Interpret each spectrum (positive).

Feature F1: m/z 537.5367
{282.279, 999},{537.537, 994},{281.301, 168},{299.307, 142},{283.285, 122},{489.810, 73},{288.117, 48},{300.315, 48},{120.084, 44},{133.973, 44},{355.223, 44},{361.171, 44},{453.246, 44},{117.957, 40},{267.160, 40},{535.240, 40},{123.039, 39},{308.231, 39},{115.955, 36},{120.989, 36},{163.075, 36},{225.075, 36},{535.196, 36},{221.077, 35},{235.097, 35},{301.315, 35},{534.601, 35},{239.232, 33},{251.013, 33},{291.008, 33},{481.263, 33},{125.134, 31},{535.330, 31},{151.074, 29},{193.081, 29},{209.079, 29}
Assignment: Tentatively N-[2-(hexadecanoylamino)ethyl]hexadecanamide, CCCCCCCCCCCCCCCC(=O)NCCNC(=O)CCCCCCCCCCCCCCC or a related isomer (C34H68N2O2, [M+H]+). Likely class: Fatty Acyls. A better scan would help confirm this. Estimated probability 0.59. tR 10.4 min.
Peaks:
- m/z 282.279 C18H36NO+
- m/z 537.537 precursor
Ranked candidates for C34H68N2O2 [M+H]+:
- N-[2-(hexadecanoylamino)ethyl]hexadecanamide, CCCCCCCCCCCCCCCC(=O)NCCNC(=O)CCCCCCCCCCCCCCC: 0.59
- none of these: 0.41

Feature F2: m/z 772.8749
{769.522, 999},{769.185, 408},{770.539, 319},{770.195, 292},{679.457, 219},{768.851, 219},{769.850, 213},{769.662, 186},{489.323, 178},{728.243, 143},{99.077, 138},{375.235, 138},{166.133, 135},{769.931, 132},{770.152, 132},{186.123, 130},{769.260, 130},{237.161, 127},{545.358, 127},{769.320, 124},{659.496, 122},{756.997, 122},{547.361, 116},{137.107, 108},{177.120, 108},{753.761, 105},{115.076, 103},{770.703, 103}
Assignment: By mass alone: 166.133 C9H16N3+, 137.107 C8H13N2+, 115.076 C6H11O2+. tR 10.4 min.

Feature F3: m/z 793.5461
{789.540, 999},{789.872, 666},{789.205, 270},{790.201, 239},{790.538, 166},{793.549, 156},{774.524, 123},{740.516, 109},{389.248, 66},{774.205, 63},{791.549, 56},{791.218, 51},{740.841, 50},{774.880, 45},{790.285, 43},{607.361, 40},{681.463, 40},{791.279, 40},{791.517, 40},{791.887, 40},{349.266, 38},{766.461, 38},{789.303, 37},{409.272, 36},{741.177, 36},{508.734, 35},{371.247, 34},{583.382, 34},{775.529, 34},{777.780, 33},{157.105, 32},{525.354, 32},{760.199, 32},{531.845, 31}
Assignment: Tentative composition C44H78N2O8P+. Another ion of the same compound would help confirm this. Some main peaks are unassigned, so the spectrum may be mixed. tR 10.4 min.

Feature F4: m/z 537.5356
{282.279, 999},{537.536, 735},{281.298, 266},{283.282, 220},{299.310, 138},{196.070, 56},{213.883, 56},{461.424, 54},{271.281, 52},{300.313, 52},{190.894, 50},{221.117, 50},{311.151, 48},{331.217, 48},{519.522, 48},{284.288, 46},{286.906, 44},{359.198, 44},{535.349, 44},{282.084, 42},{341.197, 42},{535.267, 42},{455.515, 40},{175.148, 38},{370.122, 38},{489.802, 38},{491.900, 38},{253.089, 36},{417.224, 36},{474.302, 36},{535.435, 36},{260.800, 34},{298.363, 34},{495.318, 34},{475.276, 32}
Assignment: Tentatively N-[2-(hexadecanoylamino)ethyl]hexadecanamide, CCCCCCCCCCCCCCCC(=O)NCCNC(=O)CCCCCCCCCCCCCCC or a related isomer (C34H68N2O2, [M+H]+). Likely class: Fatty Acyls. A better scan would help confirm this. Estimated probability 0.59. tR 10.3 min.
Peaks:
- m/z 282.279 C18H36NO+
- m/z 519.522 C34H67N2O+ (loss of H2O)
- m/z 537.536 precursor
Ranked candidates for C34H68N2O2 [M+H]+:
- N-[2-(hexadecanoylamino)ethyl]hexadecanamide, CCCCCCCCCCCCCCCC(=O)NCCNC(=O)CCCCCCCCCCCCCCC: 0.59
- none of these: 0.41

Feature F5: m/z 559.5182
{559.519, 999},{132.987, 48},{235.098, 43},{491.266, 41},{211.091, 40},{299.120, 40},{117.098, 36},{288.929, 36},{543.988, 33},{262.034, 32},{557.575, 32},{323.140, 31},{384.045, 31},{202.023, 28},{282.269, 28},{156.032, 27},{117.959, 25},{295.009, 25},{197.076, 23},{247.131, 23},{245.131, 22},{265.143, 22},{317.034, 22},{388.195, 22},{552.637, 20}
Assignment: Tentative composition C34H68N2NaO2+. Another ion of the same compound would help confirm this. tR 10.3 min.
